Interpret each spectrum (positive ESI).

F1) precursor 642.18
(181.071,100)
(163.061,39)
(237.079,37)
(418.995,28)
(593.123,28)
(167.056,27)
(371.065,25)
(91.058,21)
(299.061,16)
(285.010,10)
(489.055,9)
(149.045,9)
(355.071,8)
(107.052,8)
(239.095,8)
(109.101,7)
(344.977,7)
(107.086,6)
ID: Small ions: 163.061 C6H11O5+, 109.101 C8H13+, 107.086 C8H11+. Possible markers: 163.061 (hexose oxonium). Elutes at 685 s.

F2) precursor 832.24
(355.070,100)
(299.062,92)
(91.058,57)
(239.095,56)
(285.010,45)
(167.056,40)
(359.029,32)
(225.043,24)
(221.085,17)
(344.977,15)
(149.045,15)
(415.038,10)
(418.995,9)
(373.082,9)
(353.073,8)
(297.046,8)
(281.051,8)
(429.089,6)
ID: Likely siloxane background ion. Confidence 0.95. Elutes at 686 s.

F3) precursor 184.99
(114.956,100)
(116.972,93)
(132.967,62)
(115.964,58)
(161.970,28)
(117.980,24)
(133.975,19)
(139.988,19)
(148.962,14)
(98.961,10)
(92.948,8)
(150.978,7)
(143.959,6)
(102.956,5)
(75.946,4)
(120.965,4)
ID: Likely inorganic or metal-containing ion. Confidence 0.80. Elutes at 688 s.

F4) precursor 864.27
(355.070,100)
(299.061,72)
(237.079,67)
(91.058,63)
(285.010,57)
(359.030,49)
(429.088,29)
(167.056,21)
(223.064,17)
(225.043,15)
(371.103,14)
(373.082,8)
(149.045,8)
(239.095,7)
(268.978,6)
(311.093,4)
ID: Likely siloxane background ion. Confidence 0.95. Elutes at 689 s.

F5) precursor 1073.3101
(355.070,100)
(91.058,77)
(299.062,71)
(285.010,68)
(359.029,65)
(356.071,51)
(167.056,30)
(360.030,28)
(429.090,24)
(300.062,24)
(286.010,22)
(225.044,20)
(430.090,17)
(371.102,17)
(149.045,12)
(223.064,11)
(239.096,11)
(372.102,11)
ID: Likely siloxane background ion. Confidence 0.95. Elutes at 689 s.

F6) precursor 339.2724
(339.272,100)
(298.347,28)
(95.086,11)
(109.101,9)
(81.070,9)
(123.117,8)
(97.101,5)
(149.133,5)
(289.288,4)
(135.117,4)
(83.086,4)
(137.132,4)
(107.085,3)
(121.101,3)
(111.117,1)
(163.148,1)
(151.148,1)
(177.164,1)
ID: Small ions: 123.117 C9H15+, 109.101 C8H13+, 97.101 C7H13+, 95.086 C7H11+, 81.070 C6H9+. Elutes at 690 s.

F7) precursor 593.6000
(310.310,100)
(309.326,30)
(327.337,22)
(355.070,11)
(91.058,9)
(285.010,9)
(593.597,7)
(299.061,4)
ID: No confident match or formula. Elutes at 691 s.

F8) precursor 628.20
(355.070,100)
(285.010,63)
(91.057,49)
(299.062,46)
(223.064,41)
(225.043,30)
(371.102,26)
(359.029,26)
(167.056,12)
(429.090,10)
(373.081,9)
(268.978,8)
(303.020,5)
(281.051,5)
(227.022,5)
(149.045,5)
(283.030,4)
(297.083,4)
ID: Likely siloxane background ion. Confidence 0.95. Elutes at 692 s.

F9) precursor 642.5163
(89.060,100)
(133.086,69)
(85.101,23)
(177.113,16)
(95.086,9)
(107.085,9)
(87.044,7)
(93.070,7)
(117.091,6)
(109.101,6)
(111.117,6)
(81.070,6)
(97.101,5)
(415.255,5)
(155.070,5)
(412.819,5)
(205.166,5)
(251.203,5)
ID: Small ions: 133.086 C6H13O3+, 107.085 C8H11+, 95.086 C7H11+, 89.060 C4H9O2+, 85.101 C6H13+. Possible markers: 133.086 (polyethylene glycol unit), 89.060 (polyethylene glycol unit). Elutes at 693 s.

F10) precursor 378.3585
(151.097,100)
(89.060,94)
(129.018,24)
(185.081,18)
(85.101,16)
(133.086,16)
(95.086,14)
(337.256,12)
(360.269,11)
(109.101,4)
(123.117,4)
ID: Small ions: 151.097 C6H15O4+, 133.086 C6H13O3+, 129.018 C5H5O4+, 89.060 C4H9O2+, 85.101 C6H13+. Possible markers: 133.086 (polyethylene glycol unit), 89.060 (polyethylene glycol unit). Elutes at 693 s.

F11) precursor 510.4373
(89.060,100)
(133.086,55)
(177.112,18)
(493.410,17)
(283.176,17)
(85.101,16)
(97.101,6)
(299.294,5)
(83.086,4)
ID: Small ions: 133.086 C6H13O3+, 97.101 C7H13+, 89.060 C4H9O2+, 85.101 C6H13+. Possible markers: 133.086 (polyethylene glycol unit), 89.060 (polyethylene glycol unit). Elutes at 695 s.

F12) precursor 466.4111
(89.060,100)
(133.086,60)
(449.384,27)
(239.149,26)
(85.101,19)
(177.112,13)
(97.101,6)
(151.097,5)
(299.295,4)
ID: Small ions: 133.086 C6H13O3+, 97.101 C7H13+, 89.060 C4H9O2+, 85.101 C6H13+. Possible markers: 133.086 (polyethylene glycol unit), 89.060 (polyethylene glycol unit). Elutes at 695 s.

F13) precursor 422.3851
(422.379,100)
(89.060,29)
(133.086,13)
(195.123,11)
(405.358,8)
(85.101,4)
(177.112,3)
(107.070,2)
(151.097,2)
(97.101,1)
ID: Small ions: 151.097 C6H15O4+, 133.086 C6H13O3+, 107.070 C4H11O3+, 89.060 C4H9O2+, 85.101 C6H13+. Possible markers: 133.086 (polyethylene glycol unit), 89.060 (polyethylene glycol unit). Elutes at 696 s.

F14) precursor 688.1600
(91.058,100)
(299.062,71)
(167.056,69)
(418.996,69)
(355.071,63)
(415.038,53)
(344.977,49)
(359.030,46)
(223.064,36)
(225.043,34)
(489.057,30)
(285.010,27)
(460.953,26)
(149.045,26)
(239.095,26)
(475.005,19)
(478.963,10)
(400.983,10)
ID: Likely siloxane background ion. Confidence 0.95. Elutes at 697 s.

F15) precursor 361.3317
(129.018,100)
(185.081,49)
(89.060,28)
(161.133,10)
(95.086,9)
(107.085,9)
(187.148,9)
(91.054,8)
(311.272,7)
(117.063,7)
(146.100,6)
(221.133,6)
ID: Small ions: 161.133 C12H17+, 129.018 C5H5O4+, 107.085 C8H11+, 95.086 C7H11+, 89.060 C4H9O2+. Possible markers: 89.060 (polyethylene glycol unit). Elutes at 698 s.

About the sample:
Source given for the study: environmental samples
Instrument: Q Exactive
Setting: coral reef, Moorea
Material: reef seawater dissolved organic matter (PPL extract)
Extract: solid-phase extraction (PPL)
Title: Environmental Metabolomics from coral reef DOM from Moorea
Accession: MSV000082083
